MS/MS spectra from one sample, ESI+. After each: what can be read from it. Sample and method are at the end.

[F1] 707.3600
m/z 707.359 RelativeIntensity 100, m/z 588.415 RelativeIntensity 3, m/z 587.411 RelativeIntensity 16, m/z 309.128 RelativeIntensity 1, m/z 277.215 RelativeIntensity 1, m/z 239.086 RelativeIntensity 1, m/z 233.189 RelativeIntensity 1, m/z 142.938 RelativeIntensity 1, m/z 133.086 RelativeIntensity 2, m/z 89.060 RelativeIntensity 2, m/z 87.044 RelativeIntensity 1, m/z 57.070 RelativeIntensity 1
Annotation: Low-mass fragments fit 133.086 C6H13O3+, 89.060 C4H9O2+, 57.070 C4H9+. tR 6.7 min.

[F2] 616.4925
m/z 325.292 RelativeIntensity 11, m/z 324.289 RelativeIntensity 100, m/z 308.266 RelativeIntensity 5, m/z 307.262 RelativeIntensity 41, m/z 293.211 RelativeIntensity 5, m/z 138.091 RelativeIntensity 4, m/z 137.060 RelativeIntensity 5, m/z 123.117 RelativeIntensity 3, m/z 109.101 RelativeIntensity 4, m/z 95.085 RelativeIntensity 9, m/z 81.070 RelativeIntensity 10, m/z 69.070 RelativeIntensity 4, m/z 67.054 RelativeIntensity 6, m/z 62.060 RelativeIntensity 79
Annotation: Candidate ion formulas, none certain: C38H66NO5+, score 0.89. Under C38H66NO5+: peaks explained: 324.289 C20H38NO2+, 307.262 C20H35O2+, 293.211 C18H29O3+, 137.060 C8H9O2+, 95.085 C7H11+, 81.070 C6H9+, 67.054 C5H7+. tR 6.7 min.

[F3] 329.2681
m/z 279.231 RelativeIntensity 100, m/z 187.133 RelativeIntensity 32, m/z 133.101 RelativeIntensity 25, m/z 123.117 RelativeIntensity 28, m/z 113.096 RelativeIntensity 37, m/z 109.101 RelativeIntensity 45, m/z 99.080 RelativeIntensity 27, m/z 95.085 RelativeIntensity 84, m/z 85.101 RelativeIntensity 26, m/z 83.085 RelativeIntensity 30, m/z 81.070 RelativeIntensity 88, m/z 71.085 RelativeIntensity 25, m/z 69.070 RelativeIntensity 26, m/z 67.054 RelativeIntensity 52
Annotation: Ion C19H37O4+, likely [M+H]+ of C19H36O4; structure open. tR 6.5 min.
Peak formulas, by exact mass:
  m/z 279.231 C18H31O2+ loss of CH6O2
  m/z 187.133 C10H19O3+ loss of C9H18O
  m/z 133.101 C10H13+ loss of C9H24O4
  m/z 123.117 C9H15+
  m/z 113.096 C7H13O+
  m/z 109.101 C8H13+
  m/z 99.080 C6H11O+
  m/z 95.085 C7H11+
  m/z 85.101 C6H13+
  m/z 83.085 C6H11+
  m/z 81.070 C6H9+
  m/z 71.085 C5H11+
  m/z 69.070 C5H9+
  m/z 67.054 C5H7+

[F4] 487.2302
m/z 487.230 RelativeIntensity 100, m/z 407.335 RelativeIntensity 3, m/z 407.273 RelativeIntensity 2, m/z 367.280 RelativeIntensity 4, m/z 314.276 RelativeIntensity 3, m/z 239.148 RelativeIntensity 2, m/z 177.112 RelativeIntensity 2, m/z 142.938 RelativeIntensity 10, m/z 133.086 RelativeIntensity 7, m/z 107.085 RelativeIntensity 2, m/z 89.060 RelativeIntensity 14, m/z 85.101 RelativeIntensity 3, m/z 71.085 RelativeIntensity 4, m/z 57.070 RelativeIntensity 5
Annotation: Tentative composition C27H35O8+. This scan alone may not settle the call. tR 6.6 min.
Peak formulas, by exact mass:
  m/z 487.230 precursor
  m/z 239.148 C10H23O6+
  m/z 107.085 C8H11+
  m/z 85.101 C6H13+
  m/z 71.085 C5H11+
  m/z 57.070 C4H9+

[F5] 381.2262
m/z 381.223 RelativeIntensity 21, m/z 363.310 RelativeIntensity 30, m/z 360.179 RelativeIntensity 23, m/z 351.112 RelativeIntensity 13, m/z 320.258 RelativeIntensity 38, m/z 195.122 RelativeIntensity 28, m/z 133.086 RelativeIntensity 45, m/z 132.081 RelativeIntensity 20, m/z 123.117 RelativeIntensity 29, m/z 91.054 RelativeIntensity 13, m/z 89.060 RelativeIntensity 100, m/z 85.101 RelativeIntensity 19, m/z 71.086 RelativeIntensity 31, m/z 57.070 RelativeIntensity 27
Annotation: Tentative composition C21H33O6+. This ion alone may not settle the call. tR 6.5 min.
Peak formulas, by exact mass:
  m/z 381.223 precursor
  m/z 195.122 C8H19O5+ loss of C13H14O
  m/z 123.117 C9H15+
  m/z 91.054 C7H7+
  m/z 85.101 C6H13+
  m/z 71.086 C5H11+
  m/z 57.070 C4H9+

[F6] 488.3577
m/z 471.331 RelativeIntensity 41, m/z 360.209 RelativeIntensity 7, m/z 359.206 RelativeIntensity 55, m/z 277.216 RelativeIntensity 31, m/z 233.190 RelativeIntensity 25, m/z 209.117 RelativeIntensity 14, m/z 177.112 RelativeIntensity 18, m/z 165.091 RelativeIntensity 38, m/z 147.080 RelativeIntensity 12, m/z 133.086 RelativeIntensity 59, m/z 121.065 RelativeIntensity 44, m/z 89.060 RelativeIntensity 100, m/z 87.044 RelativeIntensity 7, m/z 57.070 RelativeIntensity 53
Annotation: [M+NH4]+ of C26H46O7, probably CC(C)(C)CC(C)(C)c1ccc(OCCOCCOCCOCCOCCOCCO)cc1. tR 6.7 min.
Peak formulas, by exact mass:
  m/z 471.331 C26H47O7+ loss of NH3
  m/z 359.206 C18H31O7+ loss of C8H19N
  m/z 233.190 C16H25O+
  m/z 209.117 C12H17O3+
  m/z 165.091 C10H13O2+
  m/z 147.080 C10H11O+
  m/z 121.065 C8H9O+
  m/z 87.044 C4H7O2+
  m/z 57.070 C4H9+
Ranked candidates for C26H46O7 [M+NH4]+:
  CC(C)(C)CC(C)(C)c1ccc(OCCOCCOCCOCCOCCOCCO)cc1 0.78
  something else 0.22

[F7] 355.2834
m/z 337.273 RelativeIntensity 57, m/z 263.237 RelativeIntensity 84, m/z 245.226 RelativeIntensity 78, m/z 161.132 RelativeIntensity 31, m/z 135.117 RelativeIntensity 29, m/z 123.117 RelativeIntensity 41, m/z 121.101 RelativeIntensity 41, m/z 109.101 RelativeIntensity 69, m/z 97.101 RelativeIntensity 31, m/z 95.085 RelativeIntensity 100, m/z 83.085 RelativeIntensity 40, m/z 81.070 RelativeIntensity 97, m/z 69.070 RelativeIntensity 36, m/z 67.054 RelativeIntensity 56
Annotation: Ion C21H39O4+, likely [M+H]+ of C21H38O4; structure open. tR 6.5 min.
Peak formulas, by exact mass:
  m/z 337.273 C21H37O3+ loss of H2O
  m/z 263.237 C18H31O+ loss of C3H8O3
  m/z 245.226 C18H29+ loss of C3H10O4
  m/z 161.132 C12H17+ loss of C9H22O4
  m/z 135.117 C10H15+
  m/z 123.117 C9H15+
  m/z 109.101 C8H13+
  m/z 97.101 C7H13+
  m/z 95.085 C7H11+
  m/z 83.085 C6H11+
  m/z 81.070 C6H9+
  m/z 69.070 C5H9+
  m/z 67.054 C5H7+

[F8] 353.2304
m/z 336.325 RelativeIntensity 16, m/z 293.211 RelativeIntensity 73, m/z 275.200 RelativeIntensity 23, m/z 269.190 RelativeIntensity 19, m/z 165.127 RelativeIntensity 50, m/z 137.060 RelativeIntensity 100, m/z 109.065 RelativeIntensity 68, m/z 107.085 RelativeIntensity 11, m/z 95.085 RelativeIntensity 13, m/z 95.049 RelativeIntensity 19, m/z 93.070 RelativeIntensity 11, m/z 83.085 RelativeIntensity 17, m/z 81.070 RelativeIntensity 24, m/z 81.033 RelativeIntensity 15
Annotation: Ion C20H33O5+, likely [M+H]+ of C20H32O5; structure open. tR 6.7 min.
Peak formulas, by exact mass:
  m/z 293.211 C18H29O3+ loss of C2H4O2
  m/z 275.200 C18H27O2+ loss of C2H6O3
  m/z 269.190 C19H25O+ loss of CH8O4
  m/z 165.127 C11H17O+ loss of C9H16O4
  m/z 137.060 C8H9O2+
  m/z 109.065 C7H9O+
  m/z 107.085 C8H11+
  m/z 95.085 C7H11+
  m/z 95.049 C6H7O+
  m/z 93.070 C7H9+
  m/z 83.085 C6H11+
  m/z 81.070 C6H9+
  m/z 81.033 C5H5O+

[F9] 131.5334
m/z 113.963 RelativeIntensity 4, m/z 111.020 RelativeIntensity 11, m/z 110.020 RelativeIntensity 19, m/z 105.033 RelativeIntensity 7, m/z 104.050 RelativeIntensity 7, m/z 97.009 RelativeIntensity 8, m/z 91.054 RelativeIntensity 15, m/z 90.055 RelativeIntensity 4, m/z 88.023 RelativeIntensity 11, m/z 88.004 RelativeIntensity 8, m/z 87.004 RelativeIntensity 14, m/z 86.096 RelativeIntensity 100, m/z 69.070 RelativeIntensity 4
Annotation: No annotation. tR 6.6 min.

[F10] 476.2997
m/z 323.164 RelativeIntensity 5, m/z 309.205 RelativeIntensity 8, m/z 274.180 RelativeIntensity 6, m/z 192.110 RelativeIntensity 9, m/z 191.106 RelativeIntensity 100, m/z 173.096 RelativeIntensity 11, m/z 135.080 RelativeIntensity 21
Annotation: [M+NH4]+ of C27H38O6, probably CCCCOCCOCC(O)COc1ccc(C(C)(C)c2ccc(OCC3CO3)cc2)cc1. Likely class: Benzene and substituted derivatives. tR 6.7 min.
Peak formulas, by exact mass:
  m/z 309.205 C18H29O4+ loss of C9H13NO2
  m/z 274.180 C17H24NO2+
  m/z 191.106 C12H15O2+
  m/z 173.096 C12H13O+
  m/z 135.080 C9H11O+
Ranked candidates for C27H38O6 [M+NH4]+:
  CCCCOCCOCC(O)COc1ccc(C(C)(C)c2ccc(OCC3CO3)cc2)cc1 0.78
  something else 0.22

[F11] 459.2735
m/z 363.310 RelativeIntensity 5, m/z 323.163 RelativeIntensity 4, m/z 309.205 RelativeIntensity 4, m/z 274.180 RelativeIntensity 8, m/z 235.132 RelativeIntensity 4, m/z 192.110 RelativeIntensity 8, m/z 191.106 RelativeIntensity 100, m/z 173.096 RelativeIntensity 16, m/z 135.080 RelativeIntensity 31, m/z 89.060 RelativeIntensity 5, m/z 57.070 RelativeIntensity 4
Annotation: [M+H]+ of C27H38O6, probably CCCCOCCOCC(O)COc1ccc(C(C)(C)c2ccc(OCC3CO3)cc2)cc1. Likely class: Benzene and substituted derivatives. tR 6.7 min.
Peak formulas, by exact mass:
  m/z 309.205 C18H29O4+ loss of C9H10O2
  m/z 235.132 C14H19O3+
  m/z 191.106 C12H15O2+
  m/z 173.096 C12H13O+
  m/z 135.080 C9H11O+
Ranked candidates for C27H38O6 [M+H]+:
  CCCCOCCOCC(O)COc1ccc(C(C)(C)c2ccc(OCC3CO3)cc2)cc1 0.70
  something else 0.30

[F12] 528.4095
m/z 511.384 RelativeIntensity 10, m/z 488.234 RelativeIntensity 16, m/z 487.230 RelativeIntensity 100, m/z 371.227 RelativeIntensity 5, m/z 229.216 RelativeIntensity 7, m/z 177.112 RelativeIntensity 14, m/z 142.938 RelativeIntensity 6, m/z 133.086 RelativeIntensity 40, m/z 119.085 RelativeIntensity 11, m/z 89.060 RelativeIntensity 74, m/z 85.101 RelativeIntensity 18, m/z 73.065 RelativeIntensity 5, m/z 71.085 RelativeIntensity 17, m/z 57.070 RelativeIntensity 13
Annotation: The ion is C26H58NO9+. Likely class: Organooxygen compounds. tR 6.5 min.
Peak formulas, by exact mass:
  m/z 511.384 C26H55O9+ loss of NH3
  m/z 371.227 C16H35O9+ loss of C10H23N
  m/z 229.216 C14H29O2+
  m/z 177.112 C8H17O4+
  m/z 133.086 C6H13O3+
  m/z 119.085 C9H11+
  m/z 89.060 C4H9O2+
  m/z 85.101 C6H13+
  m/z 73.065 C4H9O+
  m/z 71.085 C5H11+
  m/z 57.070 C4H9+

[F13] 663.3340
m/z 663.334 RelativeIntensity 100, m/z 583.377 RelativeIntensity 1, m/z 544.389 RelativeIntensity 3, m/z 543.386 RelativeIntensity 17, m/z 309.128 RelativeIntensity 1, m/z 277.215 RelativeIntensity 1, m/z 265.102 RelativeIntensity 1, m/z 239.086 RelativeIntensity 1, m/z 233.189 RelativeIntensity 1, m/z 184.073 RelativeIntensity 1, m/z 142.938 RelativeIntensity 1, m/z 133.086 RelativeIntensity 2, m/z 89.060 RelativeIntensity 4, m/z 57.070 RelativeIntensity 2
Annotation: Low-mass fragments fit 133.086 C6H13O3+, 89.060 C4H9O2+, 57.070 C4H9+. tR 6.7 min.

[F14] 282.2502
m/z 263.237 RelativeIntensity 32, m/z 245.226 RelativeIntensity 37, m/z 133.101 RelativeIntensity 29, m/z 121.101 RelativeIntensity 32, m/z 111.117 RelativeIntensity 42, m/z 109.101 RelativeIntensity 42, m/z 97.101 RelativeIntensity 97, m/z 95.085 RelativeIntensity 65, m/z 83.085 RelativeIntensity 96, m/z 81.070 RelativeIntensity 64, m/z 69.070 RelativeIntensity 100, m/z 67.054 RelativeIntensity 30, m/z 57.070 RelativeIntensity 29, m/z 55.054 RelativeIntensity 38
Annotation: The ion is C18H33O2+. What was isolated is the M+1 isotope of that ion. tR 6.6 min.

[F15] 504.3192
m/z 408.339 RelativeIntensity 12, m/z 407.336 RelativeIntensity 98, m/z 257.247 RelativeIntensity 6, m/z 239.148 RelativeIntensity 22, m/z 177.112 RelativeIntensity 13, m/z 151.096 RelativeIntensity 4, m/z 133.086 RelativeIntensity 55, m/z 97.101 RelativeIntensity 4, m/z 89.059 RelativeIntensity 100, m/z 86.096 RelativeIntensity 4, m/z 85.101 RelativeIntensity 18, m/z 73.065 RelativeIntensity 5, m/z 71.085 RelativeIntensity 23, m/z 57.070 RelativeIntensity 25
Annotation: Likely C12-alkyl-5-ethoxy-sulfate, CCCCCCCCCCCCOCCOCCOCCOCCOCCOS(=O)(=O)O or a close isomer (C22H46O9S, [M+NH4]+). Likely class: Organic sulfuric acids and derivatives. tR 6.6 min.
Peak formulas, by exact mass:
  m/z 407.336 C22H47O6+ loss of H3NO3S
  m/z 257.247 C16H33O2+
  m/z 239.148 C10H23O6+
  m/z 177.112 C8H17O4+
  m/z 151.096 C6H15O4+
  m/z 133.086 C6H13O3+
  m/z 97.101 C7H13+
  m/z 89.059 C4H9O2+
  m/z 85.101 C6H13+
  m/z 73.065 C4H9O+
  m/z 71.085 C5H11+
  m/z 57.070 C4H9+
Ranked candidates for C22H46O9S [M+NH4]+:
  C12-alkyl-5-ethoxy-sulfate, CCCCCCCCCCCCOCCOCCOCCOCCOCCOS(=O)(=O)O 0.73
  something else 0.27

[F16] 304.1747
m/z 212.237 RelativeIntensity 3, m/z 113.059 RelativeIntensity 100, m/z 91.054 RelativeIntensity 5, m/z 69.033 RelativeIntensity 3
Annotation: Tentatively C=C(C)C(=O)OCCOCCOCCOC(=O)C(=C)C or a related isomer (C14H22O6, [M+NH4]+). Likely class: Carboxylic acids and derivatives. tR 6.7 min.
Peak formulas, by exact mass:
  m/z 113.059 C6H9O2+ loss of C8H17NO4
  m/z 91.054 C7H7+
Ranked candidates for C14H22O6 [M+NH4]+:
  C=C(C)C(=O)OCCOCCOCCOC(=O)C(=C)C 0.43
  something else 0.57

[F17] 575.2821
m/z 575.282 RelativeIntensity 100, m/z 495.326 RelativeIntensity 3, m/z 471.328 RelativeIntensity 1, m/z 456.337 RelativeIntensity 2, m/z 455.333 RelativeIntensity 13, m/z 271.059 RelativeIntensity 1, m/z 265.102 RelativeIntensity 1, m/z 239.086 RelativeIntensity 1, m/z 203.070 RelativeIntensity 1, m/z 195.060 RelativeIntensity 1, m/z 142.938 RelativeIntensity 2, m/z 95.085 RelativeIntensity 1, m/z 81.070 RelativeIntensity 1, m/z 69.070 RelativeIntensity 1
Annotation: Mass differences fit SO3 to 495.326. Low-mass fragments fit 95.085 C7H11+, 81.070 C6H9+, 69.070 C5H9+. tR 6.6 min.

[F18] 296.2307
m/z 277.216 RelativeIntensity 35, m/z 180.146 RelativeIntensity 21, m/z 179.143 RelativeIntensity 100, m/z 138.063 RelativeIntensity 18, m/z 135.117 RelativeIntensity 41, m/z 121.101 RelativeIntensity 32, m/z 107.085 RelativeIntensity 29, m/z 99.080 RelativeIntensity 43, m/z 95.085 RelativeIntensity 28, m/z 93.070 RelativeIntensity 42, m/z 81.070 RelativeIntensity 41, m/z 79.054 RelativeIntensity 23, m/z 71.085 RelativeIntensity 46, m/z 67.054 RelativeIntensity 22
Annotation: Tentative composition C18H31O3+. What was isolated is the M+1 isotope of that ion. tR 6.7 min.

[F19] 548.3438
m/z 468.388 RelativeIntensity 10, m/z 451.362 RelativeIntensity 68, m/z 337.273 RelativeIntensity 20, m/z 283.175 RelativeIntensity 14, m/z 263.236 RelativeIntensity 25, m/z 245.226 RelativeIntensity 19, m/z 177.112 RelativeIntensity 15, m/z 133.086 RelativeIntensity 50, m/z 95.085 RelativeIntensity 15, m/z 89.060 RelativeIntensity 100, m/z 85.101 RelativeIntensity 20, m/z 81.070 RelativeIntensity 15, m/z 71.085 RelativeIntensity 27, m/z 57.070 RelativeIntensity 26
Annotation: Tentatively CCCCCCCCCCCCOCCOCCOCCOCCOCCOCCOS(=O)(=O)O or a related isomer (C24H50O10S, [M+NH4]+). tR 6.6 min.
Peak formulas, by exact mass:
  m/z 451.362 C24H51O7+ loss of H3NO3S
  m/z 337.273 C21H37O3+
  m/z 283.175 C12H27O7+
  m/z 263.236 C18H31O+
  m/z 245.226 C18H29+
  m/z 177.112 C8H17O4+
  m/z 133.086 C6H13O3+
  m/z 95.085 C7H11+
  m/z 89.060 C4H9O2+
  m/z 85.101 C6H13+
  m/z 81.070 C6H9+
  m/z 71.085 C5H11+
  m/z 57.070 C4H9+
Ranked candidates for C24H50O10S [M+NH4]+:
  CCCCCCCCCCCCOCCOCCOCCOCCOCCOCCOS(=O)(=O)O 0.64
  something else 0.36

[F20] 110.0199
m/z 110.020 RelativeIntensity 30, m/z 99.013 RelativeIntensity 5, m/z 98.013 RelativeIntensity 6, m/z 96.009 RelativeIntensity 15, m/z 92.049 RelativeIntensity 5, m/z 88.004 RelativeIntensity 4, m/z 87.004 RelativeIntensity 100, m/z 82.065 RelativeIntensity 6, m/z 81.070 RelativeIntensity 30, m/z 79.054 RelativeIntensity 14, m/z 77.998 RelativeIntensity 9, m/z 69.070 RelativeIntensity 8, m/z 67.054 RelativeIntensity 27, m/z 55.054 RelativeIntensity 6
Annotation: Not annotated. tR 6.6 min.

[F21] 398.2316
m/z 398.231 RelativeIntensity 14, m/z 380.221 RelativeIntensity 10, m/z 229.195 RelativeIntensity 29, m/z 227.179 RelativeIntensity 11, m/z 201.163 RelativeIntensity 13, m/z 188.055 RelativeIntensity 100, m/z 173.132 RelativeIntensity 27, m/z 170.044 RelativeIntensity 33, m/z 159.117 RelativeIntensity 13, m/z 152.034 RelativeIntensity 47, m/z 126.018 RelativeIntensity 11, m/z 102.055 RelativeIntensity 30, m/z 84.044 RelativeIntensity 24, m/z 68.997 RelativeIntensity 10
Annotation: Ion C24H32NO4+, likely [M+H]+ of C24H31NO4; structure open. Likely class: Pyrrolines. tR 6.7 min.
Peak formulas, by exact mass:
  m/z 398.231 precursor
  m/z 380.221 C24H30NO3+ loss of H2O
  m/z 229.195 C17H25+ loss of C7H7NO4
  m/z 227.179 C17H23+ loss of C7H9NO4
  m/z 201.163 C15H21+ loss of C9H11NO4
  m/z 173.132 C13H17+
  m/z 170.044 C7H8NO4+
  m/z 159.117 C12H15+
  m/z 152.034 C7H6NO3+
  m/z 126.018 C5H4NO3+
  m/z 102.055 C4H8NO2+
  m/z 84.044 C4H6NO+
  m/z 68.997 C3HO2+
Ranked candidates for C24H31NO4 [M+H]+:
  Altercrasin E, CC=CC1C=C2C=CC3CC(C)CCC3C2(C)C(=O)C12C(=O)NC(C(C)O)C2=O 0.15
  CC=CC=CC1C=CC2CC(C)C=CC2C1(C)C(O)=C1C(=O)NC(C(C)O)C1=O (in silico) 0.10
  something else 0.75

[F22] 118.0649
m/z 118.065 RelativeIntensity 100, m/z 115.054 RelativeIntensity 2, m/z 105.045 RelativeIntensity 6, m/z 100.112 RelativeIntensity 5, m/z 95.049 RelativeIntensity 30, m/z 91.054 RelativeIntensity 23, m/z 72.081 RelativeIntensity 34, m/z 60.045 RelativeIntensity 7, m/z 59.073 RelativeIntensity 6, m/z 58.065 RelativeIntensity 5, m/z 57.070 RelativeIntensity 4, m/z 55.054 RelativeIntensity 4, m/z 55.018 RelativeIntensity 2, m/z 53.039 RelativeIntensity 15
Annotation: Tentative composition C8H8N+. tR 6.7 min.

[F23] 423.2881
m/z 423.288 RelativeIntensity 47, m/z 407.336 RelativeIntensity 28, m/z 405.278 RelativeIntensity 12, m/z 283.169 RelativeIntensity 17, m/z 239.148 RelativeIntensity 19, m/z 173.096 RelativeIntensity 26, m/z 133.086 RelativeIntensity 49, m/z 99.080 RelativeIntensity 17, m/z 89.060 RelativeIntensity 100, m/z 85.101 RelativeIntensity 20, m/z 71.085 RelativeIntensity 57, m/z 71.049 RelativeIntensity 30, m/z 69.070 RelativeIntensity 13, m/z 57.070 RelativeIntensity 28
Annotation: Tentative composition C28H39O3+. tR 6.6 min.
Peak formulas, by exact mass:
  m/z 423.288 precursor
  m/z 405.278 C28H37O2+ loss of H2O
  m/z 283.169 C19H23O2+ loss of C9H16O
  m/z 173.096 C12H13O+
  m/z 99.080 C6H11O+
  m/z 85.101 C6H13+
  m/z 71.085 C5H11+
  m/z 71.049 C4H7O+
  m/z 69.070 C5H9+
  m/z 57.070 C4H9+

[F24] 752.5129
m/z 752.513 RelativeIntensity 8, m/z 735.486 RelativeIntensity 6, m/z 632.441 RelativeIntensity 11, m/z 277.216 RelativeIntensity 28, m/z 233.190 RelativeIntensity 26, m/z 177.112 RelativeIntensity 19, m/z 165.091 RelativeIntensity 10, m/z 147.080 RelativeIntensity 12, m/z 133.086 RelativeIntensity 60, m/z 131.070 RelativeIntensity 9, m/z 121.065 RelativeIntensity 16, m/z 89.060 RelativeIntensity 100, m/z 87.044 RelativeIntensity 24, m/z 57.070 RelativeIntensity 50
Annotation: [M+NH4]+ of C38H70O13, probably CC(C)(C)CC(C)(C)c1ccc(OCCOCCOCCOCCOCCOCCOCCOCCOCCOCCOCCOCCO)cc1. tR 6.6 min.
Peak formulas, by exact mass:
  m/z 752.513 precursor
  m/z 735.486 C38H71O13+ loss of NH3
  m/z 277.216 C18H29O2+
  m/z 233.190 C16H25O+
  m/z 177.112 C8H17O4+
  m/z 165.091 C10H13O2+
  m/z 147.080 C10H11O+
  m/z 133.086 C6H13O3+
  m/z 131.070 C6H11O3+
  m/z 121.065 C8H9O+
  m/z 89.060 C4H9O2+
  m/z 87.044 C4H7O2+
  m/z 57.070 C4H9+
Ranked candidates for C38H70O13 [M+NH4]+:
  CC(C)(C)CC(C)(C)c1ccc(OCCOCCOCCOCCOCCOCCOCCOCCOCCOCCOCCOCCO)cc1 0.74
  CCCCCCCCc1ccc(OCCOCCOCCOCCOCCOCCOCCOCCOCCOCCOCCOCCO)cc1 0.04
  something else 0.22

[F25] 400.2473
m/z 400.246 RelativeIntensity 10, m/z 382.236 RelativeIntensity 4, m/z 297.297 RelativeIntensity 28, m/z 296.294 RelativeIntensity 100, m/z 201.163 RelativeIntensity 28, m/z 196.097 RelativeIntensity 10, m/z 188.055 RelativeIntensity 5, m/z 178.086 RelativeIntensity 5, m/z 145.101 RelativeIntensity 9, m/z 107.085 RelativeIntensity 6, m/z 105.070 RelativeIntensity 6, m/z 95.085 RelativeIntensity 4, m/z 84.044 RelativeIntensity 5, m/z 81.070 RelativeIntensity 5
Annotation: Ion C24H34NO4+, likely [M+H]+ of C24H33NO4; structure open. Much of the strong signal is not assigned to this ion. tR 6.5 min.

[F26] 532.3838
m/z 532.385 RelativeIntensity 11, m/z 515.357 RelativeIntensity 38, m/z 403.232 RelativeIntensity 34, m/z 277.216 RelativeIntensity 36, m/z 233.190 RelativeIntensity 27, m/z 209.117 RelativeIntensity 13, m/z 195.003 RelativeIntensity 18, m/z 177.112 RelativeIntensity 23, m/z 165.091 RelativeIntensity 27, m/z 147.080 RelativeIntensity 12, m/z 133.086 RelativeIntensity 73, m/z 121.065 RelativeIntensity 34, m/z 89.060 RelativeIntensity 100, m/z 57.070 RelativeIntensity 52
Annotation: [M+NH4]+ of C28H50O8, probably CC(C)(C)CC(C)(C)c1ccc(OCCOCCOCCOCCOCCOCCOCCO)cc1. Likely class: Benzene and substituted derivatives. tR 6.7 min.
Peak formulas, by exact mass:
  m/z 532.385 precursor
  m/z 515.357 C28H51O8+ loss of NH3
  m/z 403.232 C20H35O8+ loss of C8H19N
  m/z 277.216 C18H29O2+
  m/z 233.190 C16H25O+
  m/z 209.117 C12H17O3+
  m/z 165.091 C10H13O2+
  m/z 147.080 C10H11O+
  m/z 121.065 C8H9O+
  m/z 57.070 C4H9+
Ranked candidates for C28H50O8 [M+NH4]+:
  CC(C)(C)CC(C)(C)c1ccc(OCCOCCOCCOCCOCCOCCOCCO)cc1 0.74
  something else 0.26

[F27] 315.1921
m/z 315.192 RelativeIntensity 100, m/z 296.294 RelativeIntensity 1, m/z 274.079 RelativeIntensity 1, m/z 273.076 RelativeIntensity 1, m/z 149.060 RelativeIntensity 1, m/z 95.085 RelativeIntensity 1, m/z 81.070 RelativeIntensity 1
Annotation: Tentative composition C18H28NaO3+. This scan alone may not settle the call. tR 6.6 min.

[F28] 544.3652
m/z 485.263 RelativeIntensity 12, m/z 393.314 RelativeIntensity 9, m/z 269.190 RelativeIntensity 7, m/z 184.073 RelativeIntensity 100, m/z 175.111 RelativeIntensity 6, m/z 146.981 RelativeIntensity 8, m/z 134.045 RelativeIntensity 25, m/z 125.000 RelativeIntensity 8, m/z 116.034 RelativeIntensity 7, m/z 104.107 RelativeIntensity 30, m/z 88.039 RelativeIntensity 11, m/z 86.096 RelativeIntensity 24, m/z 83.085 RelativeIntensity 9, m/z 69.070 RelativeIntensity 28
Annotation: Candidate ion formulas, none certain: C29H54NO6S+, score 0.75. Under C29H54NO6S+: fragment formulas: 393.314 C28H41O+, 269.190 C19H25O+, 175.111 C12H15O+, 134.045 C4H8NO4+, 116.034 C4H6NO3+, 104.107 C5H14NO+, 88.039 C3H6NO2+, 86.096 C5H12N+, 83.085 C6H11+, 69.070 C5H9+. tR 6.7 min.

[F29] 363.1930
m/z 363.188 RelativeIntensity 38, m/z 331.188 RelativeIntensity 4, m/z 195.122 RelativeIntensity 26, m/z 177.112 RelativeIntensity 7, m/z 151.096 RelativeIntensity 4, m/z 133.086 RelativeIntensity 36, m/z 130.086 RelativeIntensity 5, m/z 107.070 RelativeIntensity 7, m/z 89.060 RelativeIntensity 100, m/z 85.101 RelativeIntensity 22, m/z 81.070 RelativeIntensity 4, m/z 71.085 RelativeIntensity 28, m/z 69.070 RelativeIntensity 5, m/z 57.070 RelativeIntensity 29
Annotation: Low-mass fragments fit 133.086 C6H13O3+, 130.086 C6H12NO2+, 107.070 C4H11O3+, 89.060 C4H9O2+, 85.101 C6H13+, 71.085 C5H11+, 57.070 C4H9+. Candidate ion formulas, none certain: C17H32O6P+, score 0.27. tR 6.6 min.

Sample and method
Organism: Alternaria
Mass spectrometer: Q Exactive
Method: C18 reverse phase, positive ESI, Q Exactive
Material: fungal culture extract
Extract: ethyl acetate
Time: 3 weeks
Project: Chemical and Genetic Fungal Diversity
Tags: LCMS, ALTERNARIA
